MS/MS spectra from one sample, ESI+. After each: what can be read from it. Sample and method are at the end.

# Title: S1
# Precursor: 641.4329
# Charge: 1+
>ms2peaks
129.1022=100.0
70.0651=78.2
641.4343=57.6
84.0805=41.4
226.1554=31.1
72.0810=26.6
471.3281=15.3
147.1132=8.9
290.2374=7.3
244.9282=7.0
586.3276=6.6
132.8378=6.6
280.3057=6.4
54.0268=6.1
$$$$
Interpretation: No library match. No confident formula. By mass alone: 147.1132 C6H15N2O2+, 129.1022 C6H13N2O+, 84.0805 C5H10N+, 72.0810 C4H10N+, 70.0651 C4H8N+. Possible markers: 84.0805 (lysine or pipecolate immonium), 70.0651 (proline immonium). RT = 63 s

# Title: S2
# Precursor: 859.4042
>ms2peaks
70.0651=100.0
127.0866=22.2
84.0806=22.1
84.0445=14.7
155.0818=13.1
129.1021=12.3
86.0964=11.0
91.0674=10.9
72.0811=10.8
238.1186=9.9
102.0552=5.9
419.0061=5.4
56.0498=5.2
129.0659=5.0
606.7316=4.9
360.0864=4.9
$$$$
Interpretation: Tentative composition C36H59N8O16+. (p = 0.66). RT = 223 s.
Chance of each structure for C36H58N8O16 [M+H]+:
- CCC(C)C(NC(=O)C(NC(=O)C1CCCN1C(=O)CN)C(C)O)C(=O)NC(CCC(=O)O)C(=O)NC(CCC(=O)O)C(=O)NC(C(=O)NC(CC(=O)O)C(=O)O)C(C)C 47%
- none of these 53%
Peak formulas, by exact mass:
- m/z 56.0498 C3H6N+
- m/z 70.0651 C4H8N+
- m/z 72.0811 C4H10N+
- m/z 84.0445 C4H6NO+
- m/z 84.0806 C5H10N+
- m/z 86.0964 C5H12N+
- m/z 102.0552 C4H8NO2+
- m/z 127.0866 C6H11N2O+
- m/z 129.0659 C5H9N2O2+
- m/z 129.1021 C6H13N2O+
- m/z 155.0818 C7H11N2O2+
- m/z 238.1186 C11H16N3O3+
- m/z 419.0061 C10H7N6O13+

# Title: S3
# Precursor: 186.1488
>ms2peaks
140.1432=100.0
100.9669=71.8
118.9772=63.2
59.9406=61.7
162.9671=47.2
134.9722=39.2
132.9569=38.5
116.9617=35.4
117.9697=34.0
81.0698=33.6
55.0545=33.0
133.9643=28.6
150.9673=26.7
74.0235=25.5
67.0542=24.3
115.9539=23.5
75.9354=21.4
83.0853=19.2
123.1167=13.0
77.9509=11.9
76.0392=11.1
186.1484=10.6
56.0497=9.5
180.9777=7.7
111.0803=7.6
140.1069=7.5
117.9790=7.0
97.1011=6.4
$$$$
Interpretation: Ion C10H20NO2+, likely [M+H]+ of C10H19NO2; structure open. Some main peaks are unassigned, so the spectrum may be mixed. RT = 270 s

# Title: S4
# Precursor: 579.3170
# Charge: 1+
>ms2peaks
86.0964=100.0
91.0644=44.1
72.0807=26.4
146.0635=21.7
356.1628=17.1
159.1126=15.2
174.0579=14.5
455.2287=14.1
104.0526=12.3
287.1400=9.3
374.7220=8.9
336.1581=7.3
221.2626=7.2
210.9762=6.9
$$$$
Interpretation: Tentative composition C24H47N6O8S+. This ion alone may not settle the call. (p = 0.86). RT = 285 s.
Peak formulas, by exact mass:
- m/z 72.0807 C4H10N+
- m/z 86.0964 C5H12N+
- m/z 104.0526 C4H10NS+
- m/z 146.0635 C6H12NOS+
- m/z 159.1126 C7H15N2O2+
- m/z 174.0579 C7H12NO2S+
- m/z 336.1581 C13H26N3O5S+
- m/z 356.1628 C16H26N3O4S+
- m/z 455.2287 C16H35N6O7S+

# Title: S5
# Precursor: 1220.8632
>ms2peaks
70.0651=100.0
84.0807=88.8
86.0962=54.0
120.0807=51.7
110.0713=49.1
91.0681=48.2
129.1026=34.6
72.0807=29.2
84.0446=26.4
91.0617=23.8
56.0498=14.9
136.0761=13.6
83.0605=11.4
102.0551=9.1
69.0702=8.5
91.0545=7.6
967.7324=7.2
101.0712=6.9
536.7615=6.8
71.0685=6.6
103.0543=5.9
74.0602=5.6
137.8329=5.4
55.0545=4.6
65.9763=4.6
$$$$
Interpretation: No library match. No confident formula. By mass alone: 136.0761 C8H10NO+, 129.1026 C6H13N2O+, 120.0807 C8H10N+, 110.0713 C5H8N3+, 103.0543 C8H7+, 102.0551 C4H8NO2+, 101.0712 C4H9N2O+, 91.0545 C7H7+, 86.0962 C5H12N+, 84.0807 C5H10N+, 84.0446 C4H6NO+, 83.0605 C4H7N2+, 74.0602 C3H8NO+, 72.0807 C4H10N+, 70.0651 C4H8N+, 69.0702 C5H9+, 56.0498 C3H6N+. Possible markers: 120.0807 (phenylalanine immonium), 110.0713 (histidine immonium), 86.0962 (leucine or isoleucine immonium). RT = 291 s

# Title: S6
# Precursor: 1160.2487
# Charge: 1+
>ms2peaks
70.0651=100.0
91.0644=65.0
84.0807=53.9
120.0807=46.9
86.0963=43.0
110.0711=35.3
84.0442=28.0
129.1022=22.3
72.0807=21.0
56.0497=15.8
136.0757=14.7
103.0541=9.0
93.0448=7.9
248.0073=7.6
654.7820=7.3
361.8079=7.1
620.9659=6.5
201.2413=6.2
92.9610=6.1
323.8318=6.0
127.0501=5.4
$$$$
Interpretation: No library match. No confident formula. By mass alone: 136.0757 C8H10NO+, 129.1022 C6H13N2O+, 127.0501 C5H7N2O2+, 120.0807 C8H10N+, 110.0711 C5H8N3+, 103.0541 C8H7+, 93.0448 C5H5N2+, 86.0963 C5H12N+, 84.0807 C5H10N+, 84.0442 C4H6NO+, 72.0807 C4H10N+, 70.0651 C4H8N+, 56.0497 C3H6N+. Possible markers: 120.0807 (phenylalanine immonium), 110.0711 (histidine immonium), 86.0963 (leucine or isoleucine immonium). RT = 292 s

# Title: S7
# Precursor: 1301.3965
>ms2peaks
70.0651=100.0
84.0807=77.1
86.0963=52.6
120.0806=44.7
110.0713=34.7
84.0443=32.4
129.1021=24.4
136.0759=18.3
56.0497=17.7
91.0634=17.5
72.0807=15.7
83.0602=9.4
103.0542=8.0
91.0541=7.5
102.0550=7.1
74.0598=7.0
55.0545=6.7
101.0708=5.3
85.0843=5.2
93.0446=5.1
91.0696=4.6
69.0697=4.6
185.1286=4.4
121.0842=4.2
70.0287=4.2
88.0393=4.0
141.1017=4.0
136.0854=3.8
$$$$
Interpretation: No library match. No confident formula. By mass alone: 136.0759 C8H10NO+, 129.1021 C6H13N2O+, 120.0806 C8H10N+, 110.0713 C5H8N3+, 103.0542 C8H7+, 102.0550 C4H8NO2+, 101.0708 C4H9N2O+, 93.0446 C5H5N2+, 91.0541 C7H7+, 86.0963 C5H12N+, 84.0807 C5H10N+, 84.0443 C4H6NO+, 83.0602 C4H7N2+, 74.0598 C3H8NO+, 72.0807 C4H10N+, 70.0651 C4H8N+, 56.0497 C3H6N+, 55.0545 C4H7+. Possible markers: 136.0759 (tyrosine immonium), 120.0806 (phenylalanine immonium), 110.0713 (histidine immonium). RT = 292 s

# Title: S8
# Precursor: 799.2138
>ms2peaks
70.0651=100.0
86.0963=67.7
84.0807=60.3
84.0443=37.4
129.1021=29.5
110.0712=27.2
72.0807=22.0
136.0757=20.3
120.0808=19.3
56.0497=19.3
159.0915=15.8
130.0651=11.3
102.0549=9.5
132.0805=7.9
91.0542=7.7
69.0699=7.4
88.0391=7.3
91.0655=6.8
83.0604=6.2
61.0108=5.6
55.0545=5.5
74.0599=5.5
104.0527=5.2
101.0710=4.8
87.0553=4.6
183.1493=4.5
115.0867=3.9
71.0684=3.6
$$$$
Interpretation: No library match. No confident formula. By mass alone: 159.0915 C10H11N2+, 136.0757 C8H10NO+, 132.0805 C9H10N+, 130.0651 C9H8N+, 129.1021 C6H13N2O+, 120.0808 C8H10N+, 110.0712 C5H8N3+, 102.0549 C4H8NO2+, 91.0542 C7H7+, 88.0391 C3H6NO2+, 86.0963 C5H12N+, 84.0807 C5H10N+, 84.0443 C4H6NO+, 83.0604 C4H7N2+, 74.0599 C3H8NO+, 72.0807 C4H10N+, 70.0651 C4H8N+, 69.0699 C5H9+, 56.0497 C3H6N+, 55.0545 C4H7+. Possible markers: 159.0915 (tryptophan immonium), 136.0757 (tyrosine immonium), 120.0808 (phenylalanine immonium). RT = 300 s

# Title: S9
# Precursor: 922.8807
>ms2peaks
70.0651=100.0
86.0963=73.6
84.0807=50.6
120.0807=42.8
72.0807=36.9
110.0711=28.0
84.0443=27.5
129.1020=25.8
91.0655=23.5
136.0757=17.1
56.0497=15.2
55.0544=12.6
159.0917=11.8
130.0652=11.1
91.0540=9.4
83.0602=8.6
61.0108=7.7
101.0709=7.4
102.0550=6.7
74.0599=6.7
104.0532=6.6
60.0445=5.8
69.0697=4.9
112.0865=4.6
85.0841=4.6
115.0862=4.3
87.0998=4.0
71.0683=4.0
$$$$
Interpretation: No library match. No confident formula. By mass alone: 159.0917 C10H11N2+, 136.0757 C8H10NO+, 130.0652 C9H8N+, 129.1020 C6H13N2O+, 120.0807 C8H10N+, 110.0711 C5H8N3+, 102.0550 C4H8NO2+, 101.0709 C4H9N2O+, 91.0540 C7H7+, 86.0963 C5H12N+, 84.0807 C5H10N+, 84.0443 C4H6NO+, 83.0602 C4H7N2+, 74.0599 C3H8NO+, 72.0807 C4H10N+, 70.0651 C4H8N+, 60.0445 C2H6NO+, 56.0497 C3H6N+, 55.0544 C4H7+. Possible markers: 136.0757 (tyrosine immonium), 120.0807 (phenylalanine immonium), 110.0711 (histidine immonium). RT = 303 s

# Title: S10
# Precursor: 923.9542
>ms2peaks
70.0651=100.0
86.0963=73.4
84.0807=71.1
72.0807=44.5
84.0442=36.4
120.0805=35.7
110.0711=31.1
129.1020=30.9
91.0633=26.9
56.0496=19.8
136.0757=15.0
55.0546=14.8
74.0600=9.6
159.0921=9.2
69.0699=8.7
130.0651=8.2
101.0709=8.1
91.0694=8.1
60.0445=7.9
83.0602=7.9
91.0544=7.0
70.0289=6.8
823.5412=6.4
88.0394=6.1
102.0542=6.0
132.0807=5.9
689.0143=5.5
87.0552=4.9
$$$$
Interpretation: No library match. No confident formula. By mass alone: 159.0921 C10H11N2+, 136.0757 C8H10NO+, 132.0807 C9H10N+, 130.0651 C9H8N+, 129.1020 C6H13N2O+, 120.0805 C8H10N+, 110.0711 C5H8N3+, 101.0709 C4H9N2O+, 91.0544 C7H7+, 88.0394 C3H6NO2+, 86.0963 C5H12N+, 84.0807 C5H10N+, 84.0442 C4H6NO+, 83.0602 C4H7N2+, 74.0600 C3H8NO+, 72.0807 C4H10N+, 70.0651 C4H8N+, 70.0289 C3H4NO+, 69.0699 C5H9+, 60.0445 C2H6NO+, 56.0496 C3H6N+, 55.0546 C4H7+. Possible markers: 120.0805 (phenylalanine immonium), 110.0711 (histidine immonium), 86.0963 (leucine or isoleucine immonium). RT = 306 s

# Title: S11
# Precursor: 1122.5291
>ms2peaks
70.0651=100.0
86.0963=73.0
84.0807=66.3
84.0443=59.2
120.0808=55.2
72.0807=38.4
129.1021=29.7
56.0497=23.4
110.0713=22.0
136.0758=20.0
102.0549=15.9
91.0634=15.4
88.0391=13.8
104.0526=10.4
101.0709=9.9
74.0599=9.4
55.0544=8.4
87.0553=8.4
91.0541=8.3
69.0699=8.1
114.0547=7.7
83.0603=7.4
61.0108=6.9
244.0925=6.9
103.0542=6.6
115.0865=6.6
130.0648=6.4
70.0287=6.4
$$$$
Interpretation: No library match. No confident formula. By mass alone: 136.0758 C8H10NO+, 130.0648 C9H8N+, 129.1021 C6H13N2O+, 120.0808 C8H10N+, 115.0865 C5H11N2O+, 114.0547 C5H8NO2+, 110.0713 C5H8N3+, 103.0542 C8H7+, 102.0549 C4H8NO2+, 101.0709 C4H9N2O+, 91.0541 C7H7+, 88.0391 C3H6NO2+, 87.0553 C3H7N2O+, 86.0963 C5H12N+, 84.0807 C5H10N+, 84.0443 C4H6NO+, 83.0603 C4H7N2+, 74.0599 C3H8NO+, 72.0807 C4H10N+, 70.0651 C4H8N+, 70.0287 C3H4NO+, 69.0699 C5H9+, 56.0497 C3H6N+, 55.0544 C4H7+. Possible markers: 136.0758 (tyrosine immonium), 120.0808 (phenylalanine immonium), 110.0713 (histidine immonium). RT = 306 s

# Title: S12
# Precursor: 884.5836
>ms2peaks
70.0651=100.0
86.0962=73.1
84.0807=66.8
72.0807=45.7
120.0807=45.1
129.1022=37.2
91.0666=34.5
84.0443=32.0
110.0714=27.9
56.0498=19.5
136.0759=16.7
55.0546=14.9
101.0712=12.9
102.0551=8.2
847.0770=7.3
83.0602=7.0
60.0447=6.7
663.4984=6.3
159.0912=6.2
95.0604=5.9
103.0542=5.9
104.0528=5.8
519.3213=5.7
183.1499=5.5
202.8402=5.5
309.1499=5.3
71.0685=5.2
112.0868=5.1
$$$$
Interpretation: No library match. No confident formula. By mass alone: 159.0912 C10H11N2+, 136.0759 C8H10NO+, 129.1022 C6H13N2O+, 120.0807 C8H10N+, 112.0868 C5H10N3+, 110.0714 C5H8N3+, 103.0542 C8H7+, 102.0551 C4H8NO2+, 101.0712 C4H9N2O+, 95.0604 C5H7N2+, 86.0962 C5H12N+, 84.0807 C5H10N+, 84.0443 C4H6NO+, 83.0602 C4H7N2+, 72.0807 C4H10N+, 70.0651 C4H8N+, 60.0447 C2H6NO+, 56.0498 C3H6N+, 55.0546 C4H7+. Possible markers: 136.0759 (tyrosine immonium), 120.0807 (phenylalanine immonium), 110.0714 (histidine immonium). RT = 306 s

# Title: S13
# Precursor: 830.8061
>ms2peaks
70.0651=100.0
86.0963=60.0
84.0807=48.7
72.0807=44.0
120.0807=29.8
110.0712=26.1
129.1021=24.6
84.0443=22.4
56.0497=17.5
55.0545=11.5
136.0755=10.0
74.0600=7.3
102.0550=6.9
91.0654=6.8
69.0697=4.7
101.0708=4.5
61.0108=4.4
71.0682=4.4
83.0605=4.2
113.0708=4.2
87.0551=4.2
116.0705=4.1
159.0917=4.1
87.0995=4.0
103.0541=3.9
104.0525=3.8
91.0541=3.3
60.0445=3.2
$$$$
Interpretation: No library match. No confident formula. By mass alone: 136.0755 C8H10NO+, 129.1021 C6H13N2O+, 120.0807 C8H10N+, 110.0712 C5H8N3+, 102.0550 C4H8NO2+, 86.0963 C5H12N+, 84.0807 C5H10N+, 84.0443 C4H6NO+, 74.0600 C3H8NO+, 72.0807 C4H10N+, 70.0651 C4H8N+, 56.0497 C3H6N+, 55.0545 C4H7+. Possible markers: 120.0807 (phenylalanine immonium), 110.0712 (histidine immonium), 86.0963 (leucine or isoleucine immonium). RT = 307 s

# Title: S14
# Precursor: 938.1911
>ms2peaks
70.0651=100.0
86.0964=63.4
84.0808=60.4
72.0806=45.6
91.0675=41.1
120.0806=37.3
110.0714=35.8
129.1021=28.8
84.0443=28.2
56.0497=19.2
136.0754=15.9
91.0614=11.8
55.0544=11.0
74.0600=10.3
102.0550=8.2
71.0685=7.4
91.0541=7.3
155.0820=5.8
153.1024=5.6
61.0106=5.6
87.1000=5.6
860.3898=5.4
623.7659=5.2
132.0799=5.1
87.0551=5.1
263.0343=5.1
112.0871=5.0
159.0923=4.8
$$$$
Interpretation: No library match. No confident formula. By mass alone: 153.1024 C8H13N2O+, 136.0754 C8H10NO+, 129.1021 C6H13N2O+, 120.0806 C8H10N+, 110.0714 C5H8N3+, 102.0550 C4H8NO2+, 91.0541 C7H7+, 87.0551 C3H7N2O+, 86.0964 C5H12N+, 84.0808 C5H10N+, 84.0443 C4H6NO+, 74.0600 C3H8NO+, 72.0806 C4H10N+, 70.0651 C4H8N+, 56.0497 C3H6N+, 55.0544 C4H7+. Possible markers: 136.0754 (tyrosine immonium), 120.0806 (phenylalanine immonium), 110.0714 (histidine immonium). RT = 307 s

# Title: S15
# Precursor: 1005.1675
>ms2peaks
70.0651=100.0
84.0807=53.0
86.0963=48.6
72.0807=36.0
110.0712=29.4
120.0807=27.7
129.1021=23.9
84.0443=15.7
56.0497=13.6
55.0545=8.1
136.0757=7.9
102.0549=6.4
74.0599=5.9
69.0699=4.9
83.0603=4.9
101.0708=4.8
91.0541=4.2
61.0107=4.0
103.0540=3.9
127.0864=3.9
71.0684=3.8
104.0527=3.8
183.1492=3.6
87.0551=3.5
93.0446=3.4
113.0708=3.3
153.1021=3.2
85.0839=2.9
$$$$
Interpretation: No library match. No confident formula. By mass alone: 136.0757 C8H10NO+, 129.1021 C6H13N2O+, 120.0807 C8H10N+, 110.0712 C5H8N3+, 102.0549 C4H8NO2+, 86.0963 C5H12N+, 84.0807 C5H10N+, 84.0443 C4H6NO+, 74.0599 C3H8NO+, 72.0807 C4H10N+, 70.0651 C4H8N+, 56.0497 C3H6N+, 55.0545 C4H7+. Possible markers: 120.0807 (phenylalanine immonium), 110.0712 (histidine immonium), 86.0963 (leucine or isoleucine immonium). RT = 308 s

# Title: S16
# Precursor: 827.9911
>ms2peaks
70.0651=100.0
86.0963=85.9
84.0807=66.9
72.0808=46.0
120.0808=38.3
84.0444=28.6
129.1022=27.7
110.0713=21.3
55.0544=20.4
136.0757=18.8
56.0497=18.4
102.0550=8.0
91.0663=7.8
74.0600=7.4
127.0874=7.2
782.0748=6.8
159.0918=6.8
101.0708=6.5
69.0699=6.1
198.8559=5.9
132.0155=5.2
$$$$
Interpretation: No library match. No confident formula. By mass alone: 159.0918 C10H11N2+, 136.0757 C8H10NO+, 129.1022 C6H13N2O+, 120.0808 C8H10N+, 110.0713 C5H8N3+, 102.0550 C4H8NO2+, 101.0708 C4H9N2O+, 86.0963 C5H12N+, 84.0807 C5H10N+, 84.0444 C4H6NO+, 74.0600 C3H8NO+, 72.0808 C4H10N+, 70.0651 C4H8N+, 69.0699 C5H9+, 56.0497 C3H6N+, 55.0544 C4H7+. Possible markers: 136.0757 (tyrosine immonium), 120.0808 (phenylalanine immonium), 110.0713 (histidine immonium). RT = 308 s

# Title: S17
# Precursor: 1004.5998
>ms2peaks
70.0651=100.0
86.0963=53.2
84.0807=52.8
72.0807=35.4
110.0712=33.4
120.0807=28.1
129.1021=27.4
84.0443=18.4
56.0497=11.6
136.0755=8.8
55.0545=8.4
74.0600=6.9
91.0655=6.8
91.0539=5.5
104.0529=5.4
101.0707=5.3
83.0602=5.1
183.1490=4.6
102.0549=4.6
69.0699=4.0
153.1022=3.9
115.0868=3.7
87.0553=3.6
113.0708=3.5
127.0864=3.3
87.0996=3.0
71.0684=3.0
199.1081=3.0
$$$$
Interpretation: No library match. No confident formula. By mass alone: 136.0755 C8H10NO+, 129.1021 C6H13N2O+, 120.0807 C8H10N+, 110.0712 C5H8N3+, 101.0707 C4H9N2O+, 91.0539 C7H7+, 86.0963 C5H12N+, 84.0807 C5H10N+, 84.0443 C4H6NO+, 83.0602 C4H7N2+, 74.0600 C3H8NO+, 72.0807 C4H10N+, 70.0651 C4H8N+, 56.0497 C3H6N+, 55.0545 C4H7+. Possible markers: 120.0807 (phenylalanine immonium), 110.0712 (histidine immonium), 86.0963 (leucine or isoleucine immonium). RT = 309 s

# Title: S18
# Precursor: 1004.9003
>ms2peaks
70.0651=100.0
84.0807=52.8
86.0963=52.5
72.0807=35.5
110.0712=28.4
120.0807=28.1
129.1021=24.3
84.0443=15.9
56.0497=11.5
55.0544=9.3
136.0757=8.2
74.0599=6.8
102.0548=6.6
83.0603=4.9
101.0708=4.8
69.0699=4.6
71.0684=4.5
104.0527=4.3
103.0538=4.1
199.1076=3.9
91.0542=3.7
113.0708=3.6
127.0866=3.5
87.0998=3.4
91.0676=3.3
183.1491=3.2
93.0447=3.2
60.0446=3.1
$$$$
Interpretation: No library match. No confident formula. By mass alone: 136.0757 C8H10NO+, 129.1021 C6H13N2O+, 120.0807 C8H10N+, 110.0712 C5H8N3+, 102.0548 C4H8NO2+, 86.0963 C5H12N+, 84.0807 C5H10N+, 84.0443 C4H6NO+, 74.0599 C3H8NO+, 72.0807 C4H10N+, 70.0651 C4H8N+, 56.0497 C3H6N+, 55.0544 C4H7+. Possible markers: 120.0807 (phenylalanine immonium), 110.0712 (histidine immonium), 86.0963 (leucine or isoleucine immonium). RT = 309 s

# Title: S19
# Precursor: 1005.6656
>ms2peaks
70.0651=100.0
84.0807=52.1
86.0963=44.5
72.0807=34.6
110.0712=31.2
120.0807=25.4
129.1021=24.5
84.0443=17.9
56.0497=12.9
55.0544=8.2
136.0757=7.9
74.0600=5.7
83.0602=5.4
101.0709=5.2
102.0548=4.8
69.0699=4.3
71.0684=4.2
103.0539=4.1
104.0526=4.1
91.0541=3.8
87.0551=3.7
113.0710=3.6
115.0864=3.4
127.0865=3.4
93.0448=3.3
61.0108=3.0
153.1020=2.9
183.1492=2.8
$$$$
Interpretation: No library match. No confident formula. By mass alone: 136.0757 C8H10NO+, 129.1021 C6H13N2O+, 120.0807 C8H10N+, 110.0712 C5H8N3+, 101.0709 C4H9N2O+, 86.0963 C5H12N+, 84.0807 C5H10N+, 84.0443 C4H6NO+, 83.0602 C4H7N2+, 74.0600 C3H8NO+, 72.0807 C4H10N+, 70.0651 C4H8N+, 56.0497 C3H6N+, 55.0544 C4H7+. Possible markers: 120.0807 (phenylalanine immonium), 110.0712 (histidine immonium), 86.0963 (leucine or isoleucine immonium). RT = 309 s

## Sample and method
Organism or sample type: Mus musculus
Instrument: Q Exactive
Material: kidney
Genotype: Baat knockout
Extract: 70% methanol
Dataset: BAAT knockout mouse metabolome
